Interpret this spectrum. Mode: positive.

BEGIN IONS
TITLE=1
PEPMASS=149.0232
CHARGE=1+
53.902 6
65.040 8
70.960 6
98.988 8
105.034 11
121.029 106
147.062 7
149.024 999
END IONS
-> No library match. Formula: undetermined. It comes off at 40.4 min.

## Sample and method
Mass spectrometer: Q Exactive
Study design: A spectral library of chemical standards of compounds identified in root exudates of Avena barbata.
Preparation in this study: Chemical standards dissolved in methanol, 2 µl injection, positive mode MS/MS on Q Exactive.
Method: positive mode MS/MS, Q Exactive, 2 µl injection
Material: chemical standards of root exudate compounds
Extract: methanol
Run type: standard
Data set: Library of exudate compounds
Tags: Exudates, compounds, LCMS
